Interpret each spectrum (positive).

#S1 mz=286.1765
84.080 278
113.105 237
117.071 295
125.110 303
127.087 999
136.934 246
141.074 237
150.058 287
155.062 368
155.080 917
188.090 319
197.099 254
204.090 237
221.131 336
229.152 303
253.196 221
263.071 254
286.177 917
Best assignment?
Ion formula probably C13H24N3O4+. A better scan would help confirm this. tR 141 s.

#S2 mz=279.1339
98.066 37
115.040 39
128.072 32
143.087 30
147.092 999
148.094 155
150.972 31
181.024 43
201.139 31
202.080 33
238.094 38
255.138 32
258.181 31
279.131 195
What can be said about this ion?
Likely alpha-ribazole, Cc1cc2ncn(C3OC(CO)C(O)C3O)c2cc1C (C14H18N2O4, [M+H]+). A better scan would help confirm this. (p = 0.74). tR 153 s.
Candidates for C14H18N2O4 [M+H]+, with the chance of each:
  alpha-ribazole, Cc1cc2ncn(C3OC(CO)C(O)C3O)c2cc1C: 0.74
  not listed: 0.26
Annotated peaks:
  147.092 = C9H11N2+ (piece *n1cnc2cc(C)c(C)cc21)

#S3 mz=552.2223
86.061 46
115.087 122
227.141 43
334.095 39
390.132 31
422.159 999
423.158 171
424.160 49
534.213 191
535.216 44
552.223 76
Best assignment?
Neutral losses: H2O to 534.213. Low-mass fragments fit 115.087 C5H11N2O+. No formula scored well. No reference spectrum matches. tR 156 s.

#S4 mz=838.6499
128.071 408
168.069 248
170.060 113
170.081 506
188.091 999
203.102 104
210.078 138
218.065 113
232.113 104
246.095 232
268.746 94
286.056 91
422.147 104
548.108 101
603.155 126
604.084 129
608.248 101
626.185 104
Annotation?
Low-mass fragments fit 128.071 C6H10NO2+. No formula scored well. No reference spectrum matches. tR 158 s.

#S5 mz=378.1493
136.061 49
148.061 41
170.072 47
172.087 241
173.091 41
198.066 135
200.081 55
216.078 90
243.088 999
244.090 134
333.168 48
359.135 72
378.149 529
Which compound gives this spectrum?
[M+H]+ of C17H20N4O6; best candidate, uncertain: Riboflavin, Cc1cc2nc3c(=O)[nH]c(=O)nc-3n(CC(O)C(O)C(O)CO)c2cc1C. What was isolated is the M+1 isotope of that ion. (p = 0.65). tR 160 s.

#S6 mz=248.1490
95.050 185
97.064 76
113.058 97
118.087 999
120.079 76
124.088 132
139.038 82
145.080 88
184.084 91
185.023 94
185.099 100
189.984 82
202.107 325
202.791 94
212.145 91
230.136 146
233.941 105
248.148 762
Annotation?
Neutral losses: C2H6O to 202.107. Low-mass fragments fit 124.088 C6H10N3+, 118.087 C5H12NO2+. No formula scored well. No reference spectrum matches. tR 166 s.

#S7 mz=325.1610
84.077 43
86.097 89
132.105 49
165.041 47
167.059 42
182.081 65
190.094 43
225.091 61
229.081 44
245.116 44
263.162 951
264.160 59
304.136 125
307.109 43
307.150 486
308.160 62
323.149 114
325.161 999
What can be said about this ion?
Tentative formulas, best first: C12H25N2O8+ (score 0.62, explains 52%). The first would be C12H24N2O8 as [M+H]+. If C12H25N2O8+: assigned ions: 307.150 C12H23N2O7+, 263.162 C11H23N2O5+, 182.081 C9H12NO3+, 86.097 C5H12N+. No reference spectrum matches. tR 183 s.

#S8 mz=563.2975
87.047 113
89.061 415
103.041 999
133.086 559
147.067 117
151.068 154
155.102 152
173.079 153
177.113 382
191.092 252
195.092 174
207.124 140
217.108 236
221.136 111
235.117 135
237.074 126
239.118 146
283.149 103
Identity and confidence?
No formula scored well. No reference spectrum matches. tR 222 s.

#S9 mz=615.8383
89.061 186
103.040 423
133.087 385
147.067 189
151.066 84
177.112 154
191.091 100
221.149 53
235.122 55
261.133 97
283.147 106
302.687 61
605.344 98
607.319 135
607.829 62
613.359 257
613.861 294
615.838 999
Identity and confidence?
Low-mass fragments fit 133.087 C6H13O3+, 103.040 C4H7O3+. No formula scored well. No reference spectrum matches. tR 226 s.

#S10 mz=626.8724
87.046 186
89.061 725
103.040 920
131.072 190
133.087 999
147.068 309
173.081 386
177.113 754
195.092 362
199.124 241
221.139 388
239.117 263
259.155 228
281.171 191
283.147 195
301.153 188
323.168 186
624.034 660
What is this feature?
Low-mass fragments fit 133.087 C6H13O3+, 103.040 C4H7O3+. No formula scored well. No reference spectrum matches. tR 227 s.

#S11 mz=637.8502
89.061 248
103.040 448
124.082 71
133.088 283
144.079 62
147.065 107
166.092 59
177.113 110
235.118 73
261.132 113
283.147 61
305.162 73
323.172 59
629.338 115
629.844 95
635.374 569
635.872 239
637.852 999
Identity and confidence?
Low-mass fragments fit 103.040 C4H7O3+, 89.061 C4H9O2+. No formula scored well. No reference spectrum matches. tR 228 s.

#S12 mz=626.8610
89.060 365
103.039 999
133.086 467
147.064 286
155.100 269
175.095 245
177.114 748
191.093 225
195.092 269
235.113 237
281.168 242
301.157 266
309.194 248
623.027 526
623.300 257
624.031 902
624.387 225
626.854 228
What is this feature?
Low-mass fragments fit 133.086 C6H13O3+, 89.060 C4H9O2+. No formula scored well. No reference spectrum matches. tR 228 s.

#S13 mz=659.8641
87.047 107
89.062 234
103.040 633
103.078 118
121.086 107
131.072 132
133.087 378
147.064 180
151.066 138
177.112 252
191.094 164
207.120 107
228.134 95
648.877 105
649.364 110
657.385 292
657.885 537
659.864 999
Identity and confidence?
Low-mass fragments fit 133.087 C6H13O3+, 131.072 C6H11O3+. No formula scored well. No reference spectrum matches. tR 229 s.

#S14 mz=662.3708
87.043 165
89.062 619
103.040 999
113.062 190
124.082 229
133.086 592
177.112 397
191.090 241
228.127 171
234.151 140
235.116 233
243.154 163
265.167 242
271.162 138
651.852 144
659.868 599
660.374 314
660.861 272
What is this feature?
Ion formula probably C40H48N5O4+. tR 231 s.

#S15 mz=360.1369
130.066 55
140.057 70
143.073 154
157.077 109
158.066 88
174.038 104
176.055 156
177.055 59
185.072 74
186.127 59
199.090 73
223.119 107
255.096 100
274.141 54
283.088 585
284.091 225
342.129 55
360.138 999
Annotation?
The ion is C18H22N3O3S+. A better scan would help confirm this. tR 234 s.

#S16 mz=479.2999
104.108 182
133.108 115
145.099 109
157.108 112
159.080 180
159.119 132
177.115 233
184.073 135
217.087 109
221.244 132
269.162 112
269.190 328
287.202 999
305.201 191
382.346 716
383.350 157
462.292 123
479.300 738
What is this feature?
Low-mass fragments fit 104.108 C5H14NO+. No formula scored well. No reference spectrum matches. tR 248 s.

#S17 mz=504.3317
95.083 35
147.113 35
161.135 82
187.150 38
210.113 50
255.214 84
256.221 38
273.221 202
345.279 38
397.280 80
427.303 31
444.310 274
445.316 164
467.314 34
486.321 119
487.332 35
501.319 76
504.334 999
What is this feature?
Ion formula probably C29H46NO6+. A better scan would help confirm this. tR 265 s.

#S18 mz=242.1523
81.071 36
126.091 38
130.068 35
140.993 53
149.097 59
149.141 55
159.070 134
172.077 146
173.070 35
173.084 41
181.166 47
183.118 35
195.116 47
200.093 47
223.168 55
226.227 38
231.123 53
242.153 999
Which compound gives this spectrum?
Low-mass fragments fit 149.141 C5H17N4O+, 149.097 C10H13O+, 81.071 C6H9+. No formula scored well. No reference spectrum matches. tR 265 s.

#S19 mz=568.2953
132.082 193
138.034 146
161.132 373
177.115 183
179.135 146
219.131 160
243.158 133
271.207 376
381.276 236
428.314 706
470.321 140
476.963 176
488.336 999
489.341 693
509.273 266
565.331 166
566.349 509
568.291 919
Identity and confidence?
Neutral losses: H3PO4 to 470.321. Low-mass fragments fit 132.082 C9H10N+. No formula scored well. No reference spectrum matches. tR 270 s.

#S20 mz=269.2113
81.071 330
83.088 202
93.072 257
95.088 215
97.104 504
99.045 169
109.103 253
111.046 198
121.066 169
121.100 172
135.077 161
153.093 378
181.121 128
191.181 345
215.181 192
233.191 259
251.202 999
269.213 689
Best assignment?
The ion is C16H29O3+. tR 279 s.

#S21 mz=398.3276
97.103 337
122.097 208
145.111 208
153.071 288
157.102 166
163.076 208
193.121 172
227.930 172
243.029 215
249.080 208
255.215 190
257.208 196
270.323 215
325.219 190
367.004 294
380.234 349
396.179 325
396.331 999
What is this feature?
Low-mass fragments fit 157.102 C12H13+, 153.071 C12H9+, 122.097 C8H12N+. No formula scored well. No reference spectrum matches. tR 290 s.

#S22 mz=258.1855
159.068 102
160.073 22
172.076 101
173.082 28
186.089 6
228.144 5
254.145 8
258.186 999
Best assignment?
[M+H]+ of C17H23NO; best candidate, uncertain: 2-n-octyl-4-hydroxyquinoline, CCCCCCCCc1cc(=O)c2ccccc2[nH]1. (p = 0.62). tR 300 s.
Candidates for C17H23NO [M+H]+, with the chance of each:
  2-n-octyl-4-hydroxyquinoline, CCCCCCCCc1cc(=O)c2ccccc2[nH]1: 0.62
  2-(6-methylheptyl)-1H-quinolin-4-one, CC(C)CCCCCc1cc(=O)c2ccccc2[nH]1: 0.05
  2-(4-methylheptyl)-1H-quinolin-4-one, CCCC(C)CCCc1cc(=O)c2ccccc2[nH]1: 0.04
  not listed: 0.29
Annotated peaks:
  159.068 = C10H9NO+•
  172.076 = C11H10NO+ (loss of C6H14)
  258.186 = precursor

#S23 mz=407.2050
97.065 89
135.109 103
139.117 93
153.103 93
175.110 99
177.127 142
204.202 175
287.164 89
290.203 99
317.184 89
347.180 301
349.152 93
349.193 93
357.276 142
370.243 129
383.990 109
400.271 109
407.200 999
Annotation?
Low-mass fragments fit 153.103 C8H13N2O+, 97.065 C6H9O+. No formula scored well. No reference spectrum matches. tR 306 s.

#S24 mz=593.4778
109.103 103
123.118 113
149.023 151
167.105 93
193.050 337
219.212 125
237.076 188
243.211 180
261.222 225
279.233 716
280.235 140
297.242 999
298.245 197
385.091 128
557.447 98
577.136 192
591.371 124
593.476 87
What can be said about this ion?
The ion is C36H65O6+. A better scan would help confirm this. tR 309 s.

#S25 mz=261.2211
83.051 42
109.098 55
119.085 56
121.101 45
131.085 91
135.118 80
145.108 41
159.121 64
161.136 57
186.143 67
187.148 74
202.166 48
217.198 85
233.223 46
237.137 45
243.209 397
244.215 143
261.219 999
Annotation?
Low-mass fragments fit 135.118 C10H15+, 121.101 C9H13+. No formula scored well. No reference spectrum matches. tR 309 s.

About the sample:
Organism: Homo sapiens
Instrument: maXis
Study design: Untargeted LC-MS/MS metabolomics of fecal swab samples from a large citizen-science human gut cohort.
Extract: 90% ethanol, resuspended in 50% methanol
Material: feces
Clinical group: unhealthy (not otherwise specified)
Project: AmericanGut3K dataset
